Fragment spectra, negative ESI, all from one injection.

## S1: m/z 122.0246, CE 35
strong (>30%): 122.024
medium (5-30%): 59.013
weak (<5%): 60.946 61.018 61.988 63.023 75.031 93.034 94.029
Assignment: The ion is C6H4NO2-. This scan alone may not settle the call. Retention time: 2.2 min.

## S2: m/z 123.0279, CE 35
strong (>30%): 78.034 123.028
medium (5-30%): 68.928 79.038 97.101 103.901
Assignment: Best ion formula, uncertain: C6H4NO2-. The selected precursor is its M+1 isotope peak. Retention time: 2.2 min.

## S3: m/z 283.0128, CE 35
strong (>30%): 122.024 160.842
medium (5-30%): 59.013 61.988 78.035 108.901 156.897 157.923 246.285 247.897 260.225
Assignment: No confident match or formula. The spectrum may be mixed. Retention time: 2.3 min.

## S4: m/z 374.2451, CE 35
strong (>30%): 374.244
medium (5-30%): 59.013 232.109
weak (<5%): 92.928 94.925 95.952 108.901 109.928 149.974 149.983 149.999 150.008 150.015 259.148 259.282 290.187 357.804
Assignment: Best ion formula, uncertain: C21H32N3O3-. Another ion of the same compound would help confirm this. Retention time: 2.3 min.

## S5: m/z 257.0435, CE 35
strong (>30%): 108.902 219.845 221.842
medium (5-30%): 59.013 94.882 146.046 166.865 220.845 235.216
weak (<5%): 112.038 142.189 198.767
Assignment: Reads as inorganic or metal-containing ion. (p = 0.80). Retention time: 2.3 min.

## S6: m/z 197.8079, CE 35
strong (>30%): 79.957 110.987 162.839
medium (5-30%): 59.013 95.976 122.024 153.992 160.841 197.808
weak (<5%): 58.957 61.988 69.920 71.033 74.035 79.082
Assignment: Reads as inorganic or metal-containing ion. (p = 0.80). Retention time: 2.3 min.

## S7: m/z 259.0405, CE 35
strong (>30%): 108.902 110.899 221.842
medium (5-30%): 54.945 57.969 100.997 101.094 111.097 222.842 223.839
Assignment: Reads as inorganic or metal-containing ion. (p = 0.80). Retention time: 2.3 min.

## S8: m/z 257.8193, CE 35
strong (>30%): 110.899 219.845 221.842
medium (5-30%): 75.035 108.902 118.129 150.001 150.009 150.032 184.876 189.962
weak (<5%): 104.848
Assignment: Reads as inorganic or metal-containing ion. (p = 0.80). Retention time: 2.3 min.

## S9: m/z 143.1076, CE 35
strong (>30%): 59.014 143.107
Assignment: Likely formula C8H16O2 ([M-H]-, ion C8H15O2-). This scan alone may not settle the call. (p = 0.75). Retention time: 2.3 min.
Annotated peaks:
59.014 C2H3O2- (C6H12 lost)
143.107 precursor
Possible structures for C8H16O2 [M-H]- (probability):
Hexyl acetate, CCCCCCOC(C)=O, p=22%
other, p=78%

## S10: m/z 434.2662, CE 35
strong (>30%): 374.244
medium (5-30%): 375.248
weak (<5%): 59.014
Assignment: Likely formula C21H33N3O3 ([M+CH3COO]-, ion C23H36N3O5-). Likely class: Benzene and substituted derivatives. (p = 0.78). Retention time: 2.3 min.
Annotated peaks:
59.014 C2H3O2-
374.244 C21H32N3O3- (C2H4O2 lost)
Possible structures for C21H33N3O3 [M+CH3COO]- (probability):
CC(C)(C)C(=O)Nc1cc(NC(=O)C(C)(C)C)cc(NC(=O)C(C)(C)C)c1, p=31%
N-[3,5-bis(3-methylbutanoylamino)phenyl]-3-methylbutanamide, CC(C)CC(=O)Nc1cc(NC(=O)CC(C)C)cc(NC(=O)CC(C)C)c1, p=4%
other, p=65%

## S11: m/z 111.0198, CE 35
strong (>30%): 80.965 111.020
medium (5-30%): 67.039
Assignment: The ion is C4H3N2O2-. Possibly formed in the source. Retention time: 2.3 min.

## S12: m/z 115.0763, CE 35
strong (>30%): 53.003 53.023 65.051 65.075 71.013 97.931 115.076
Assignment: The ion is C6H11O2-. This scan alone may not settle the call. The spectrum may be mixed. Retention time: 2.4 min.

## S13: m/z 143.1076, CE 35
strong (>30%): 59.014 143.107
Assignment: Likely formula C8H16O2 ([M-H]-, ion C8H15O2-). (p = 0.85). Retention time: 2.4 min.
Annotated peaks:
59.014 C2H3O2- (C6H12 lost)
143.107 precursor
Possible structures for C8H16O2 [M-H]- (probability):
octanoate, CCCCCCCC(=O)O, p=27%
Hexyl acetate, CCCCCCOC(C)=O, p=6%
other, p=67%

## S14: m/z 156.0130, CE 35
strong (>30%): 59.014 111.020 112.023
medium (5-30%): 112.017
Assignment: Likely formula C5H4N2O4 ([M-H]-, ion C5H3N2O4-). The selected precursor is its M+1 isotope peak. (p = 0.88). Retention time: 2.4 min.

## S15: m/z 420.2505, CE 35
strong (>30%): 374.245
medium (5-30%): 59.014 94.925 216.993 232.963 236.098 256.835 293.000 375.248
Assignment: Formula candidates: C22H34N3O5-, score 0.57. Under C22H34N3O5-: main product ions: 374.245 C21H32N3O3-, 59.014 C2H3O2-. Losses from the precursor: CH2O2 to 374.245. Retention time: 2.4 min.

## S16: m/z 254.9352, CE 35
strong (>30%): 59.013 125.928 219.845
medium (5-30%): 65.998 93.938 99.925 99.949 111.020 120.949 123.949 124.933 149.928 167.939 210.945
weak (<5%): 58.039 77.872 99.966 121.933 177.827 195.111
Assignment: Reads as inorganic or metal-containing ion. (p = 0.80) The spectrum may be mixed. Retention time: 2.4 min.

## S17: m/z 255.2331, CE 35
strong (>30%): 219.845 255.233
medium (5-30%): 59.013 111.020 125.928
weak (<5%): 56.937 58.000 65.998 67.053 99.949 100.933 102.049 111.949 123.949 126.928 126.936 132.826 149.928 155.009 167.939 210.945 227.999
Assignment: The ion is C16H31O2-. Possibly formed in the source. Retention time: 2.4 min.

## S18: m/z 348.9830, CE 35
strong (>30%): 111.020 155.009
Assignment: Formula candidates: C8H6N4O10P-, score 0.63. The first would be C8H7N4O10P as [M-H]-. Under C8H6N4O10P-: fragments: 155.009 C5H3N2O4-, 111.020 C4H3N2O2-. Retention time: 2.4 min.

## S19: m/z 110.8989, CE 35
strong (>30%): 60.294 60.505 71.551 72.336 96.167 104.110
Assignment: Reads as inorganic or metal-containing ion. This scan alone may not settle the call. (p = 0.78) The spectrum may be mixed. Retention time: 2.4 min.

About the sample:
Species: Vibrio cholerae
Acquired on: Thermo Fusion Orbitrap
Strain: N16961 background
Genotype: wild type
Material: bacterial cells
Method: hilic neg
Run details: sample source: Bacterial origin
Dataset: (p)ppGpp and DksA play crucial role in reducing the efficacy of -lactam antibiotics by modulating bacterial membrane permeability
